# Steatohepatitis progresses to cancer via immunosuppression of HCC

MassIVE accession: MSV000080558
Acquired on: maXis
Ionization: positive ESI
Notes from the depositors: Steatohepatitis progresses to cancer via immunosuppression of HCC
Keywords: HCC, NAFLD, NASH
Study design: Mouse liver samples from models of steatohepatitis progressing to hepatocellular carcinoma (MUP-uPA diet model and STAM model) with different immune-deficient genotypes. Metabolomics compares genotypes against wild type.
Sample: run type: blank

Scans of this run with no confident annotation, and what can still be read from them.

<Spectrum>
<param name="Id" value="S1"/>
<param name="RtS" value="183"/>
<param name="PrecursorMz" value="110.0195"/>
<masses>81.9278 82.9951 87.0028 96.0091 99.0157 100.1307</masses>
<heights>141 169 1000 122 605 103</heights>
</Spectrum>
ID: Likely magnesium adduct ion: MgC2H7O2Na+. (p = 0.81)

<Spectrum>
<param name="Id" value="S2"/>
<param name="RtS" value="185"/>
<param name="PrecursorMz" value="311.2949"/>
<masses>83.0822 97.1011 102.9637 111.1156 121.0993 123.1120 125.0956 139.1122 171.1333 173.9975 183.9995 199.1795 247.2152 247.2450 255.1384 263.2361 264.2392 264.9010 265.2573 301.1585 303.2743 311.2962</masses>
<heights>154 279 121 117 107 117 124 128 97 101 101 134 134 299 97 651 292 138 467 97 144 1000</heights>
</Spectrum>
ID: Tentatively the lipid FA 18:1 ethyl ester (C20H38O2, [M+H]+).

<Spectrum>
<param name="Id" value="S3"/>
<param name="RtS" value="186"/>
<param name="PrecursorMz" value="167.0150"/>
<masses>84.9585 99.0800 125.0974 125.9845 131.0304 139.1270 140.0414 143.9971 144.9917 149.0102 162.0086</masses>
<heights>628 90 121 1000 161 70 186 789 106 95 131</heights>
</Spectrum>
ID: Likely manganese adduct ion: MnC6H10NO+. (p = 0.63)

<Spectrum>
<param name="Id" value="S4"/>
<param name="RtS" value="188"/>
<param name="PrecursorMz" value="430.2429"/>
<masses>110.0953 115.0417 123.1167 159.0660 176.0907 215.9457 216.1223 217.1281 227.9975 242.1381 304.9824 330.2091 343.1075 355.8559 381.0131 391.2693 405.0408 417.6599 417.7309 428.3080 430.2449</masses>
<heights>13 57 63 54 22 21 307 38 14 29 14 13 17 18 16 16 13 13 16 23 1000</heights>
<annotation>"C7H12N+" "" "C9H15+" "C7H11O4+" "C7H14NO4+" "" "C10H18NO4+" "" "" "C12H20NO4+" "" "C20H28NO3+" "" "" "" "" "" "" "" "" "C21H36NO8+ precursor"</annotation>
</Spectrum>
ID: [M+H]+ of C21H35NO8; best candidate, uncertain: COC(=O)CCC(=O)OCCN1C(C)(C)CC(OC(=O)CCC(=O)OC)CC1(C)C. A better scan would help confirm this. (p = 0.63).
Ranked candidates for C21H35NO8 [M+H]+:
  COC(=O)CCC(=O)OCCN1C(C)(C)CC(OC(=O)CCC(=O)OC)CC1(C)C (0.63)
  other (0.37)

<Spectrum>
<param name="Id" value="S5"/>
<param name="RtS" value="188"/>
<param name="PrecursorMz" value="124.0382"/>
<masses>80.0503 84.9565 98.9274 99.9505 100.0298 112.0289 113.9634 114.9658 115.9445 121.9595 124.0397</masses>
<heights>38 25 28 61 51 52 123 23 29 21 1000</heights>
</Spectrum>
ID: Tentative composition C6H6NO2+. A better scan would help confirm this.

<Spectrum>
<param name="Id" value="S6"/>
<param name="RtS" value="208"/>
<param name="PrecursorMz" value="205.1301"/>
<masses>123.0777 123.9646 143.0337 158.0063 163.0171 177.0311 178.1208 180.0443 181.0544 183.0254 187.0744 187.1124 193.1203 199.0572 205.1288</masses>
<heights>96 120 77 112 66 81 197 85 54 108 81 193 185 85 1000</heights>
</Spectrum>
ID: Tentative composition C10H18N2NaO+. A better scan would help confirm this.

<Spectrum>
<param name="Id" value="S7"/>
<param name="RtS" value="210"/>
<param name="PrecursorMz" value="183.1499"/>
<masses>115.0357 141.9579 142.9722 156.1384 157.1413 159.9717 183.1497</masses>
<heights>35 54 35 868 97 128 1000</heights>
<annotation>"" "" "" "C9H18NO+ (HCN lost)" "" "" "C10H19N2O+ precursor"</annotation>
</Spectrum>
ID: C10H19N2O+; most likely C10H18N2O as [M+H]+. No structure assigned. A better scan would help confirm this. (p = 0.91)

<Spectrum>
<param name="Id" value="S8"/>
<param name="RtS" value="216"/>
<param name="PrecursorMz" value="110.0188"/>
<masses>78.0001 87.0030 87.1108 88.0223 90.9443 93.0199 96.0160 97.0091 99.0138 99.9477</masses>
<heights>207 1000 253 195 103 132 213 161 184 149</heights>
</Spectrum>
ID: Likely magnesium adduct ion: MgC2H7O2Na+. A better scan would help confirm this. (p = 0.80)

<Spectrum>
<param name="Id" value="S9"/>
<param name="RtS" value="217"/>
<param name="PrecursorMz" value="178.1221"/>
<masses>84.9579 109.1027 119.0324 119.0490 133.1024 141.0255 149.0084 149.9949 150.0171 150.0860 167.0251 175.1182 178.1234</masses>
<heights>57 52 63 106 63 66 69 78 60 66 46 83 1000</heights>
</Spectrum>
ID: Tentative composition C11H16NO+. A better scan would help confirm this.

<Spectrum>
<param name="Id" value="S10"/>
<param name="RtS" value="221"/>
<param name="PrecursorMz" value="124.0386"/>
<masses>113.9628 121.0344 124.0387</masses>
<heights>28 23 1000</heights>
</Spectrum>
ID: Ion formula C6H6NO2+; adduct and structure open. A better scan would help confirm this.

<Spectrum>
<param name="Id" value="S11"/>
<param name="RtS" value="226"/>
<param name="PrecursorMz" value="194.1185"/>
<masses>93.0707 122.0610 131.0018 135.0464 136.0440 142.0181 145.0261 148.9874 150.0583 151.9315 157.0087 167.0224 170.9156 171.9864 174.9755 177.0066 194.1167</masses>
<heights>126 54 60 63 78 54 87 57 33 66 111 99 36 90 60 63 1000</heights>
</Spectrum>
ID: Tentative composition C11H16NO2+. A better scan would help confirm this.

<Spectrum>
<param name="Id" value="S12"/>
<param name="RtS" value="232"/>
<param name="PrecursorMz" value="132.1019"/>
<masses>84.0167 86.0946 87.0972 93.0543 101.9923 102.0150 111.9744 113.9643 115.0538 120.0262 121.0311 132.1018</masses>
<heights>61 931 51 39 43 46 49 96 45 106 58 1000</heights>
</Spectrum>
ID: Ion formula C6H14NO2+; adduct and structure open. A better scan would help confirm this.

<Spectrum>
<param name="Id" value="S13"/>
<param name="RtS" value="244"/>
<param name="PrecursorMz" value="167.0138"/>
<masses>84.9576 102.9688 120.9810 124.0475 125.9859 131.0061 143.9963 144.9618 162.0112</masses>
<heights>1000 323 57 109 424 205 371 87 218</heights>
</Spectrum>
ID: Likely manganese adduct ion: MnC6H10NO+. (p = 0.63)

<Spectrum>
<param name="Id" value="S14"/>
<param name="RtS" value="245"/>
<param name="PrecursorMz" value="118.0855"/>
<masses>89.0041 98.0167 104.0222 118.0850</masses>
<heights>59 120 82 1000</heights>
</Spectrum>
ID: Tentative composition C5H12NO2+. A better scan would help confirm this.

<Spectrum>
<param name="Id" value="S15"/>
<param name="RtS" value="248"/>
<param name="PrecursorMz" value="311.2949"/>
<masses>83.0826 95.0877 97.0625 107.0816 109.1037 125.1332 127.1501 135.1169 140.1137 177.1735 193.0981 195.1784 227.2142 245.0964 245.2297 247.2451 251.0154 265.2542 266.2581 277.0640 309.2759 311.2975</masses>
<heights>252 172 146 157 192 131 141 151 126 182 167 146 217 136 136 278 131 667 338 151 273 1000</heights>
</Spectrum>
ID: Likely the lipid FA 18:1 ethyl ester (C20H38O2, [M+H]+). Some main peaks are unassigned, so the spectrum may be mixed.

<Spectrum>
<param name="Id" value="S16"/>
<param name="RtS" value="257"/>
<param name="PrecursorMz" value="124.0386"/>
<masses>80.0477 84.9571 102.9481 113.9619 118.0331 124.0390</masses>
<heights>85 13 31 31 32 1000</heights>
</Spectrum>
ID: Ion formula C6H6NO2+; adduct and structure open. A better scan would help confirm this.

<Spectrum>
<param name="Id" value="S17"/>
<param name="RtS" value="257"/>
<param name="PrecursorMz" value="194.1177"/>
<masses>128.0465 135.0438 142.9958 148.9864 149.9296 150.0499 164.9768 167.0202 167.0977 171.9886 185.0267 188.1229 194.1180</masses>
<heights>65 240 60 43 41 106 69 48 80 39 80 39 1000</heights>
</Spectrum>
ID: Tentative composition C11H16NO2+.

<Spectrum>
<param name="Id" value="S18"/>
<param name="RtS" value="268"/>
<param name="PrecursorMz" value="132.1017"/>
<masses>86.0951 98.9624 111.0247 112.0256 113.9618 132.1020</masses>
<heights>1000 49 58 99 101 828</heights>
<annotation>"C5H12N+ (CH2O2 lost)" "" "" "" "" "C6H14NO2+ precursor"</annotation>
</Spectrum>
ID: Tentatively Leucine, CC(C)CC(N)C(=O)O or a related isomer (C6H13NO2, [M+H]+). Class: Carboxylic acids and derivatives. (p = 0.64).
Ranked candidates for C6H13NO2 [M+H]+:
  Leucine, CC(C)CC(N)C(=O)O (0.64)
  Isoleucine, CCC(C)C(N)C(=O)O (0.06)
  other (0.30)

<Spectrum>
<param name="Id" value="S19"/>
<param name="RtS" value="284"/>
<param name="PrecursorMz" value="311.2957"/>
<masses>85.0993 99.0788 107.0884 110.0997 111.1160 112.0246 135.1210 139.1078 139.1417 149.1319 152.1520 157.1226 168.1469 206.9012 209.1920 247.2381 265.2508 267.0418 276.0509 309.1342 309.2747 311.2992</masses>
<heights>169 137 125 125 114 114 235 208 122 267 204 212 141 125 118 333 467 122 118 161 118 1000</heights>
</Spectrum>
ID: Low-mass fragments fit 111.1160 C8H15+. No confident formula. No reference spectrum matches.

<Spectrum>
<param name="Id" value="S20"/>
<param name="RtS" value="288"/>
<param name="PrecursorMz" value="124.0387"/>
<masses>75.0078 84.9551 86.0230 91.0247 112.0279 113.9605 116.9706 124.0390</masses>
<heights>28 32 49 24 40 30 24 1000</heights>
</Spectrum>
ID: Tentative composition C6H6NO2+.

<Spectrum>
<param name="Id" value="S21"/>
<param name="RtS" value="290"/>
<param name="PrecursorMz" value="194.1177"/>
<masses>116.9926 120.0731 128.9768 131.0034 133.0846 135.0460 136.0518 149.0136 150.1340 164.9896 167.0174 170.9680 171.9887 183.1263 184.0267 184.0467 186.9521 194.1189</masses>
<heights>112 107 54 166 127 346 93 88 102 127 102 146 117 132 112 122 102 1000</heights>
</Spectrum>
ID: Tentative composition C11H16NO2+. A better scan would help confirm this. Some main peaks are unassigned, so the spectrum may be mixed.

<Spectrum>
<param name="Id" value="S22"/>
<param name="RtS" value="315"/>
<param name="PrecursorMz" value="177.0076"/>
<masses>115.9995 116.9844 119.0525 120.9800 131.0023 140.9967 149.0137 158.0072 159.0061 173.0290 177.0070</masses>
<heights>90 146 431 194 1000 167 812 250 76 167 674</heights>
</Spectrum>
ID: Mass differences fit CO to 149.0137, CH2O2 to 131.0023. No confident formula. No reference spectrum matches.
